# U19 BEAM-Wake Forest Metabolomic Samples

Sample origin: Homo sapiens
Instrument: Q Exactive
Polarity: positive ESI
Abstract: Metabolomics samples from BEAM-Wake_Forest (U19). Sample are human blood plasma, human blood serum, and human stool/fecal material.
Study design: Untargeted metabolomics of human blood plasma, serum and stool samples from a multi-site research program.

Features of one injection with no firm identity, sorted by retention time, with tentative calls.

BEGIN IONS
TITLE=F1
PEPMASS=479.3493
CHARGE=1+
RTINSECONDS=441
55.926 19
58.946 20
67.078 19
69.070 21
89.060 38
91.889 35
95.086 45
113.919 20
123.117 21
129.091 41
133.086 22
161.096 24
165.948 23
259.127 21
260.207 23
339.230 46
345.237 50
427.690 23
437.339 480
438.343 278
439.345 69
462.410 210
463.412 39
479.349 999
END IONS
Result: The ion is C30H48NaO3+. This ion alone may not settle the call.

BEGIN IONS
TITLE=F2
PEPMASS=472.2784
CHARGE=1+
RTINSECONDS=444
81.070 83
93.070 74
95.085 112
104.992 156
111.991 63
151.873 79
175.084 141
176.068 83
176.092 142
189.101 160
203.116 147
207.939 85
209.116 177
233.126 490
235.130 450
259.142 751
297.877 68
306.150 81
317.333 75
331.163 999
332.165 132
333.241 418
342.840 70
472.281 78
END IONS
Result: By mass alone: 95.085 C7H11+, 93.070 C7H9+, 81.070 C6H9+. Tentative formulas, best first: C24H39N3NaO5+, score 0.08.

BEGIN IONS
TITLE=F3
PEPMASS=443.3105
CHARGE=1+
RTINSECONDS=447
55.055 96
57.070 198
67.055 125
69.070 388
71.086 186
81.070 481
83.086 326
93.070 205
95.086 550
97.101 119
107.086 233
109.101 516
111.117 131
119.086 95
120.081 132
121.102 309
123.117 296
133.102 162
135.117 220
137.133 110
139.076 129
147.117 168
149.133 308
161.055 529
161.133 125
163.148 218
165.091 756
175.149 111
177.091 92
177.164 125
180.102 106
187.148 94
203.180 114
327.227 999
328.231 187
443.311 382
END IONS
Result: By mass alone: 165.091 C10H13O2+, 163.148 C12H19+, 161.133 C12H17+, 149.133 C11H17+, 147.117 C11H15+, 139.076 C8H11O2+, 137.133 C10H17+, 135.117 C10H15+, 133.102 C10H13+, 123.117 C9H15+, 120.081 C8H10N+, 119.086 C9H11+, 111.117 C8H15+, 109.101 C8H13+, 107.086 C8H11+, 97.101 C7H13+, 95.086 C7H11+, 93.070 C7H9+, 83.086 C6H11+, 81.070 C6H9+, 71.086 C5H11+, 69.070 C5H9+, 67.055 C5H7+, 57.070 C4H9+, 55.055 C4H7+. Tentative formulas, best first: C23H43N2O6+, score 0.11.
